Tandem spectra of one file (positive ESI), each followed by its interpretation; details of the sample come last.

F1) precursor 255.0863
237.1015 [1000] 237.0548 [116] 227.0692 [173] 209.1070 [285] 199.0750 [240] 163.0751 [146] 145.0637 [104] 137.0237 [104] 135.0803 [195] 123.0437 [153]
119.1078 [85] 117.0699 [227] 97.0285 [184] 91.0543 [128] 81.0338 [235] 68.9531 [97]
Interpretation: Precursor loses C5H8O4 to 123.0437. By mass alone: 135.0803 C9H11O+, 123.0437 C7H7O2+, 117.0699 C9H9+, 97.0285 C5H5O2+, 91.0543 C7H7+, 81.0338 C5H5O+. Observed at 2.1 min.

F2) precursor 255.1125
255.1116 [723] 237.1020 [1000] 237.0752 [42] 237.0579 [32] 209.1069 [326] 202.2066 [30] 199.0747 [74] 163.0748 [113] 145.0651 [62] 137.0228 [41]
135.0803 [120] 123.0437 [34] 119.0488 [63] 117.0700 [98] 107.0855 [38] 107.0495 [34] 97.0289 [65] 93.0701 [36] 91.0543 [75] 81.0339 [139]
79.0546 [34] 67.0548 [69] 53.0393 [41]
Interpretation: Precursor loses H2O to 237.1020, CH2O2 to 209.1069. By mass alone: 135.0803 C9H11O+, 119.0488 C8H7O+, 117.0700 C9H9+, 97.0289 C5H5O2+, 91.0543 C7H7+, 81.0339 C5H5O+, 67.0548 C5H7+. Observed at 2.1 min.

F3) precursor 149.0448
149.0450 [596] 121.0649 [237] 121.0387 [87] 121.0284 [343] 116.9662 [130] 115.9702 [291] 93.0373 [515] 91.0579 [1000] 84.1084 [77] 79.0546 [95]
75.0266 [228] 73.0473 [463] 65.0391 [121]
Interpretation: By mass alone: 79.0546 C6H7+. Observed at 2.1 min.

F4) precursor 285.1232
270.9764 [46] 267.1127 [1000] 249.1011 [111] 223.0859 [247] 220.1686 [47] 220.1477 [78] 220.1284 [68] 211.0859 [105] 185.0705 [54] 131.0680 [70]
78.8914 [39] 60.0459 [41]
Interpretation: Likely formula C16H16N2O3 ([M+H]+, ion C16H17N2O3+). (p = 0.77). Observed at 2.2 min.
Annotated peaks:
185.0705 = C11H9N2O+
267.1127 = C16H15N2O2+ loss of H2O

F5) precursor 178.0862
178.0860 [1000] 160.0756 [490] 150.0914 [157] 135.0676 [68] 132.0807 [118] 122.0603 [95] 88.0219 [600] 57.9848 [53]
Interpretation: Ion formula C10H12NO2+; adduct and structure open. (p = 0.99). Observed at 2.2 min.
Annotated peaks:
122.0603 = C7H8NO+ loss of C3H4O
132.0807 = C9H10N+ loss of CH2O2
135.0676 = C8H9NO+•
150.0914 = C9H12NO+ loss of CO
160.0756 = C10H10NO+ loss of H2O
178.0860 = C10H12NO2+ precursor

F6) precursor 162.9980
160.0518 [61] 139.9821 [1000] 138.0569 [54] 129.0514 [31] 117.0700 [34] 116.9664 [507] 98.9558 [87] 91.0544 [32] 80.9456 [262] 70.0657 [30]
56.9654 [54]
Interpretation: Likely inorganic or metal-containing ion. (p = 0.80). Observed at 2.3 min.

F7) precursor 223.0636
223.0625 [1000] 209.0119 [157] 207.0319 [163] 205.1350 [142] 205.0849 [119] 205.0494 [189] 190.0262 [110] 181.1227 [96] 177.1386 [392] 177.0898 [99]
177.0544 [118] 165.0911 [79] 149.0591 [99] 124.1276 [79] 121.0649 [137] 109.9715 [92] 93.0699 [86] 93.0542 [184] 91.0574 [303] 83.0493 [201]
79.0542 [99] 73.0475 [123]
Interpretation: Likely siloxane background ion. A better scan would help confirm this. (p = 0.93). Observed at 2.3 min.

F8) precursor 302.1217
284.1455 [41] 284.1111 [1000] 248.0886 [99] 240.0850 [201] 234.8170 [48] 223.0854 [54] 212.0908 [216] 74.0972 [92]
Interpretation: Precursor loses H2O to 284.1111. Ranked ion formulas (unconfirmed): C17H20NO2S+, score 0.09. Observed at 2.1 min.

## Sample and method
Listed for the study as a whole: Botrytis cinerea, Bacillus subtilis
Instrument: Q Exactive HF
This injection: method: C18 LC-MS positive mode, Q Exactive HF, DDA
Project: Botrytis-Bacillus - Interaction
